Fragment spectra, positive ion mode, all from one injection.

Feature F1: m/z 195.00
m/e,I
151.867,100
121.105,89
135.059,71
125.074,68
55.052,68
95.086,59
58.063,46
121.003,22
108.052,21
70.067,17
Likely inorganic or metal-containing ion. A better scan would help confirm this. Confidence 0.78. RT 2.6 min.

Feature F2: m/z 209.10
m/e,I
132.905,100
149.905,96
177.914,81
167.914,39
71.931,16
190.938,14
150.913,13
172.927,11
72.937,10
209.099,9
Likely inorganic or metal-containing ion. Confidence 0.80. RT 2.6 min.

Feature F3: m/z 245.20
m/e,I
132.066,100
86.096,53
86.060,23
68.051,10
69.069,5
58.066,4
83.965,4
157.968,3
Likely inorganic or metal-containing ion. A better scan would help confirm this. Confidence 0.78. RT 2.6 min.

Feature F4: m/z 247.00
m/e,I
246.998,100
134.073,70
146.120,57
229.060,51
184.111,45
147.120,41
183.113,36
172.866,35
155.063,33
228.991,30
Likely inorganic or metal-containing ion. A better scan would help confirm this. Confidence 0.78. RT 2.6 min.

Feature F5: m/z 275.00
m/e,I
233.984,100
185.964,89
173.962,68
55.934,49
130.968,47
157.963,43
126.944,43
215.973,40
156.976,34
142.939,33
Likely inorganic or metal-containing ion. A better scan would help confirm this. Confidence 0.78. RT 2.6 min.

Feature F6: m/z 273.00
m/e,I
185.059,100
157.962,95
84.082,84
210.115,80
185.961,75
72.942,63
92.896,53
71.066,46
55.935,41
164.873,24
Likely inorganic or metal-containing ion. A better scan would help confirm this. Confidence 0.78. RT 2.6 min.

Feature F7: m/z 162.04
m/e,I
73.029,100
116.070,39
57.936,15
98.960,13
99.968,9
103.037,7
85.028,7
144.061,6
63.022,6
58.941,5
Low-mass fragments fit 85.028 C4H5O2+, 73.029 C3H5O2+. RT 2.6 min.

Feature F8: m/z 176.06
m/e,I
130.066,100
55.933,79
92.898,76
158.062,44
Likely inorganic or metal-containing ion. A better scan would help confirm this. Confidence 0.78. The spectrum may be mixed. RT 2.6 min.

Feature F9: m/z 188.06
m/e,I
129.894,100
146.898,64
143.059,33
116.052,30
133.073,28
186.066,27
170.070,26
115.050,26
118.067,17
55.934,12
Likely inorganic or metal-containing ion. A better scan would help confirm this. Confidence 0.78. RT 2.6 min.

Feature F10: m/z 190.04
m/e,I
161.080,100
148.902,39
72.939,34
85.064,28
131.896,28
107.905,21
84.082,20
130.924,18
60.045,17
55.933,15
Likely inorganic or metal-containing ion. A better scan would help confirm this. Confidence 0.78. RT 2.6 min.

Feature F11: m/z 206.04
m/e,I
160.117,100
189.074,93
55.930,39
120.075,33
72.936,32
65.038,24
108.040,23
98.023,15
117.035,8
Likely inorganic or metal-containing ion. A better scan would help confirm this. Confidence 0.78. RT 2.6 min.

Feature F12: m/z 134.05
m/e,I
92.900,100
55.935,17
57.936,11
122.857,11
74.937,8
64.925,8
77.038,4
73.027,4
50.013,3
Likely inorganic or metal-containing ion. Confidence 0.80. RT 2.6 min.

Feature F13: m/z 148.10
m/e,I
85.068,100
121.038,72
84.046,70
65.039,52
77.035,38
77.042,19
Likely inorganic or metal-containing ion. A better scan would help confirm this. Confidence 0.78. RT 2.6 min.

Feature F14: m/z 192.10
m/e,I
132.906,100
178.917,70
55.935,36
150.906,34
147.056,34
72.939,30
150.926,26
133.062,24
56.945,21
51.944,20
Likely inorganic or metal-containing ion. A better scan would help confirm this. Confidence 0.78. RT 2.6 min.

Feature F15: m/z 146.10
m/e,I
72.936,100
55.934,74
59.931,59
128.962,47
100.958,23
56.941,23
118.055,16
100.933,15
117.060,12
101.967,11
Likely inorganic or metal-containing ion. Confidence 0.80. RT 2.6 min.

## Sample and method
Sample origin: Mus musculus
Instrument: ABI Sciex 5600 TripleTOF
Preparation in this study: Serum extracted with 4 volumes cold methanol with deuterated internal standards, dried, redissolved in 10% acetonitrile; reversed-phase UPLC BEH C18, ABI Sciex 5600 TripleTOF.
Treatment: none (chow diet)
Genotype: wild type
Material: serum
Run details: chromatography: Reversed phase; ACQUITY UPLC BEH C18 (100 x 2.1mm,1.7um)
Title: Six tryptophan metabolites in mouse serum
